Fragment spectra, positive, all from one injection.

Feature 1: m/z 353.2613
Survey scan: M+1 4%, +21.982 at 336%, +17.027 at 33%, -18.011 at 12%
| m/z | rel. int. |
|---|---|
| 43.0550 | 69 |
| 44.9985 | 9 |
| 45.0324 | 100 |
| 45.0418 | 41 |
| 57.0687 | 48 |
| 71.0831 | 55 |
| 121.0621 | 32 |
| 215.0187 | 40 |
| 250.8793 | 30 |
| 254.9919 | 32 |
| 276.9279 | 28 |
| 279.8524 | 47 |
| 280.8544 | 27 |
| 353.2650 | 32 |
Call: Low-mass fragments fit 57.0687 C4H9+, 45.0324 C2H5O+, 43.0550 C3H7+. tR 1625 s. CE 20.

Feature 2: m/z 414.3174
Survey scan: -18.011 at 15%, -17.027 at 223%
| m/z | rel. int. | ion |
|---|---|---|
| 43.0537 | 77 | C3H7+ |
| 44.0127 | 100 |  |
| 45.0324 | 85 | C2H5O+ |
| 140.8435 | 19 |  |
| 161.8329 | 19 |  |
| 161.8811 | 64 |  |
| 166.9594 | 19 |  |
| 174.9571 | 19 |  |
| 197.7983 | 19 |  |
| 298.8694 | 19 |  |
| 384.9059 | 19 |  |
| 403.3929 | 19 |  |
Call: Best ion formula, uncertain: C23H44NO5+. Another ion of the same compound would help confirm this. tR 1625 s. CE 20.

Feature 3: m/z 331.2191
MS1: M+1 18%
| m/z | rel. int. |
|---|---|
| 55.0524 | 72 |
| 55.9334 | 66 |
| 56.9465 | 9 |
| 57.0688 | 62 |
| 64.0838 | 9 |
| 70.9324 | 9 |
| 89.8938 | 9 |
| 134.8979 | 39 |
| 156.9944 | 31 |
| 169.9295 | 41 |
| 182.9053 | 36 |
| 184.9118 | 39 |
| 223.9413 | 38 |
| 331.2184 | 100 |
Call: Low-mass fragments fit 57.0688 C4H9+, 55.0524 C4H7+. tR 1625 s. CE 20.

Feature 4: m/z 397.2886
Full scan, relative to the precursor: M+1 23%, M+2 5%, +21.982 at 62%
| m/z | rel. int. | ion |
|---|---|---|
| 41.0388 | 70 | C3H5+ |
| 43.0531 | 100 | C3H7+ |
| 45.0326 | 93 | C2H5O+ |
| 46.0635 | 39 |  |
| 57.0686 | 46 | C4H9+ |
| 71.0845 | 81 | C5H11+ |
| 104.8493 | 9 |  |
| 112.9036 | 9 |  |
| 121.0674 | 28 |  |
| 165.0897 | 27 | C10H13O2+ |
| 183.0978 | 51 |  |
| 209.1142 | 47 | C12H17O3+ (C11H24O2 lost) |
| 291.2261 | 35 |  |
| 301.9142 | 37 |  |
Call: Tentatively nonoxynol 4, CCCCCCCCCc1ccc(OCCOCCOCCOCCO)cc1 (C23H40O5, [M+H]+). This scan alone may not settle the call. tR 1625 s. CE 20.
Ranked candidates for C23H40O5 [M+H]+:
- nonoxynol 4, CCCCCCCCCc1ccc(OCCOCCOCCOCCO)cc1 (0.52)
- other (0.48)

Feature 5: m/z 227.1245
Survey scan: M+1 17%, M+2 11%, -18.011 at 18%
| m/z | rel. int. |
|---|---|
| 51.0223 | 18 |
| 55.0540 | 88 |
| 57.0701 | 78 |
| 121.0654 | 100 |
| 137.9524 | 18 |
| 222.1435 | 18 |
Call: Low-mass fragments fit 57.0701 C4H9+, 55.0540 C4H7+. Tentative formulas, best first: C12H19O4+, score 0.35. tR 1625 s. CE 20.

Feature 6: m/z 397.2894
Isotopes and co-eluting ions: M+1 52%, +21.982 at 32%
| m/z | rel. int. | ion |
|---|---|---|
| 45.0331 | 100 | C2H5O+ |
| 45.9210 | 6 |  |
| 57.0746 | 21 |  |
| 61.0604 | 4 |  |
| 71.0851 | 52 | C5H11+ |
| 165.0875 | 45 |  |
| 172.0835 | 4 |  |
| 172.1371 | 4 |  |
| 174.9672 | 17 |  |
| 177.1096 | 10 |  |
| 183.2100 | 4 | C13H27+ |
| 291.8036 | 4 |  |
| 337.1732 | 30 |  |
| 337.8953 | 12 |  |
Call: Best ion formula, uncertain: C23H41O5+. This scan alone may not settle the call. tR 1626 s. CE 20.
Ranked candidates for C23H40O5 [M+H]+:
- nonoxynol 4, CCCCCCCCCc1ccc(OCCOCCOCCOCCO)cc1 (0.14)
- CC(C)CCCCCCc1ccc(OCCOCCOCCOCCO)cc1 (0.11)
- other (0.75)

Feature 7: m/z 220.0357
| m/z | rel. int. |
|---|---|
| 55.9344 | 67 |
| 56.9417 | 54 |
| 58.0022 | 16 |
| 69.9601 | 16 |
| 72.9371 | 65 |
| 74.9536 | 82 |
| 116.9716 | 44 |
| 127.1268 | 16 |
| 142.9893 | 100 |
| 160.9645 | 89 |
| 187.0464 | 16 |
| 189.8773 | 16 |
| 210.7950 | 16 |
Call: Reads as inorganic or metal-containing ion. tR 1626 s. CE 20.

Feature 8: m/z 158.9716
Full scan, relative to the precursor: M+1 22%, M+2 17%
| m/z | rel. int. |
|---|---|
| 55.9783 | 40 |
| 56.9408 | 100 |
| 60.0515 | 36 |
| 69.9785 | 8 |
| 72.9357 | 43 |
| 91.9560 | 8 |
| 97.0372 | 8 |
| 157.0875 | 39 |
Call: Reads as inorganic or metal-containing ion. tR 1626 s. CE 20.

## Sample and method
Sample origin: Homo sapiens
Mass spectrometer: Bruker TIMS tof MS
Sample: material: urine; extract: FASP filtrate; factor: Metabolite peak Area; sample source: Urine; chromatography: Reversed phase; Bruker Intensity Solo 1.8 C18-2 (2.1 × 100 mm 1.8 μm 90 Å)
Project: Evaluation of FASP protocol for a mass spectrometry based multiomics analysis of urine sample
